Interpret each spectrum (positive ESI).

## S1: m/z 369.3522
strong (>30%): 369.352 [C27H45+ (precursor)]
medium (5-30%): 95.087 109.102 [C8H13+] 119.086 [C9H11+] 123.117 [C9H15+] 135.117 [C10H15+] 147.119 148.124 149.133 [C11H17+] 159.119 161.134 [C12H17+] 162.907 175.148 [C13H19+] 243.210 [C18H27+]
Call: Tentative composition C27H45+. Likely class: Steroids and steroid derivatives. Elutes at 682 s.

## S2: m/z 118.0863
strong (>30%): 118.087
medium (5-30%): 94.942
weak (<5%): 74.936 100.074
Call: The ion is C5H12NO2+. This scan alone may not settle the call. Elutes at 660 s.

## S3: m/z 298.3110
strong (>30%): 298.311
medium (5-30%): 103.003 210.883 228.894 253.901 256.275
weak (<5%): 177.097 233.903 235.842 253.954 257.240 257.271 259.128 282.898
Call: The ion is C19H40NO+. Elutes at 572 s.

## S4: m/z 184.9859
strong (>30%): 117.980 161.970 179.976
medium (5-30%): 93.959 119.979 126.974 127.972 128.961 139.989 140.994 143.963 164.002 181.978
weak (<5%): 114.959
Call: Reads as inorganic or metal-containing ion. Elutes at 668 s.

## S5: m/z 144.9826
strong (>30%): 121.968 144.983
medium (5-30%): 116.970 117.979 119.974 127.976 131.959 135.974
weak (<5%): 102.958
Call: Reads as inorganic or metal-containing ion. Elutes at 584 s.

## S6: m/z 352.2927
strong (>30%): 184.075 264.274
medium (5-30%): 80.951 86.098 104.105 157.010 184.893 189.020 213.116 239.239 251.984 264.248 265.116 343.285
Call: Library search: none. Formula: undetermined. Elutes at 663 s.

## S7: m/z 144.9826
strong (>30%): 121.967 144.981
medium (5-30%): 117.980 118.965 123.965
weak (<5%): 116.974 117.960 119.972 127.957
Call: Reads as inorganic or metal-containing ion. Elutes at 697 s.

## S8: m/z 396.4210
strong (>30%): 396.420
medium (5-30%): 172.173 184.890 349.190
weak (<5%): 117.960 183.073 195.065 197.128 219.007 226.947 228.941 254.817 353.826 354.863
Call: Tentative composition C26H54NO+. This scan alone may not settle the call. Elutes at 678 s.

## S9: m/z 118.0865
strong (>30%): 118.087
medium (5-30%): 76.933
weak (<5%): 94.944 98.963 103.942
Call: Tentative composition C5H12NO2+. Elutes at 661 s.

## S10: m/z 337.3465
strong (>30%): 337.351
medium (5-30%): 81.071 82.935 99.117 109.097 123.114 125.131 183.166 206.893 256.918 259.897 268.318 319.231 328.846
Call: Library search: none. Formula: undetermined. Elutes at 585 s.

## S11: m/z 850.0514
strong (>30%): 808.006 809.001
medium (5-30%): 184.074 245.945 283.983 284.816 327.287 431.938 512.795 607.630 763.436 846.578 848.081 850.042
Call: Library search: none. Formula: undetermined. Precursor loses C3H6 to 808.006. Elutes at 577 s.

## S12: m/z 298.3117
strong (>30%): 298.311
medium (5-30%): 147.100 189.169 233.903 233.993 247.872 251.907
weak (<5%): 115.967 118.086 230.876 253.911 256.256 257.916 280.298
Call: Tentative composition C19H40NO+. This scan alone may not settle the call. Elutes at 569 s.

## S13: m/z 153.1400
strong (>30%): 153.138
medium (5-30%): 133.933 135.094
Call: Tentative composition C9H17N2+. This scan alone may not settle the call. Elutes at 716 s.

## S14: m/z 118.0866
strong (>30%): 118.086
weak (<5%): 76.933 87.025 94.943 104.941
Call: Tentative composition C5H12NO2+. Elutes at 630 s.

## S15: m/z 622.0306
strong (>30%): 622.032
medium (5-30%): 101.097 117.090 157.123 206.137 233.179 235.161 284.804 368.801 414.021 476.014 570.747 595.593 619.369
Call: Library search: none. Formula: undetermined. Elutes at 559 s.

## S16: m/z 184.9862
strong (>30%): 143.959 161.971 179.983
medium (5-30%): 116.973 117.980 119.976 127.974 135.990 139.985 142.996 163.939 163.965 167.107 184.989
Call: Reads as inorganic or metal-containing ion. Elutes at 700 s.

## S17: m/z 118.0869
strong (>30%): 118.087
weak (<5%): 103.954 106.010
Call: Tentative composition C5H12NO2+. This scan alone may not settle the call. Elutes at 593 s.

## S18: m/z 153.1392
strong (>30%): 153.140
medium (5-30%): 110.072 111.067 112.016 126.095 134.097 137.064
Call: Tentative composition C9H17N2+. This scan alone may not settle the call. Elutes at 704 s.

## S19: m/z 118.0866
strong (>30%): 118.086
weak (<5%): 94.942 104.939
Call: Tentative composition C5H12NO2+. Elutes at 697 s.

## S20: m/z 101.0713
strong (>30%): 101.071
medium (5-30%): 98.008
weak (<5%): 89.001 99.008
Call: The ion is C4H9N2O+. This scan alone may not settle the call. Elutes at 722 s.

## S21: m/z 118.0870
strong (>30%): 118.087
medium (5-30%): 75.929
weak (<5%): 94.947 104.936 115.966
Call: Tentative composition C5H12NO2+. Elutes at 564 s.

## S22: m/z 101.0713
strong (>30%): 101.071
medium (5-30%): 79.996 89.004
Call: Tentative composition C4H9N2O+. Elutes at 721 s.

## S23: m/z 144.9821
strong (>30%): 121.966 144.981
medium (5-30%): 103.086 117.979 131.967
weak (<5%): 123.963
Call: Reads as inorganic or metal-containing ion. Elutes at 666 s.

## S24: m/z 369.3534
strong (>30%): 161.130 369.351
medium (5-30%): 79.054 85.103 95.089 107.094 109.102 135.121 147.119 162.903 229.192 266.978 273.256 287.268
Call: The ion is C27H45+. This scan alone may not settle the call. Elutes at 679 s.

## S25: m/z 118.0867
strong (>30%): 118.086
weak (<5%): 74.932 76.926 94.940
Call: The ion is C5H12NO2+. This scan alone may not settle the call. Elutes at 627 s.

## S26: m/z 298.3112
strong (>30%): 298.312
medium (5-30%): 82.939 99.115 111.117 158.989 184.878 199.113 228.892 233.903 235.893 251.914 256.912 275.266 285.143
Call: Tentative composition C19H40NO+. Elutes at 571 s.

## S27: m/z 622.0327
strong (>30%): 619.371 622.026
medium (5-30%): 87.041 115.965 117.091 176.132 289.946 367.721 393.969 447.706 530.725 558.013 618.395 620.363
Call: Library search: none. Formula: undetermined. Precursor loses CH2O2 + H2O to 558.013. Elutes at 592 s.

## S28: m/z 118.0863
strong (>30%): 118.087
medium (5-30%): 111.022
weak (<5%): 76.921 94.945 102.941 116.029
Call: The ion is C5H12NO2+. Elutes at 563 s.

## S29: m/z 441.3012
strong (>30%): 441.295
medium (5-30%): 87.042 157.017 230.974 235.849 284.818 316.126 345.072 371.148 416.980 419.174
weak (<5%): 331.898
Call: The ion is C26H42NaO4+. Another ion of the same compound would help confirm this. Elutes at 601 s.

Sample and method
Source: Mus musculus
MS platform: Bruker impact HD (Q-TOF)
Preparation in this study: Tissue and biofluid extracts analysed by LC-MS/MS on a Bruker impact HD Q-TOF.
Time: embryonic day 17.5
Material: serum
Treatment: saline (vehicle control)
Title: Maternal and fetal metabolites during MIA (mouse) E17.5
Keywords: Microbiome, pregnancy, fetomaternal
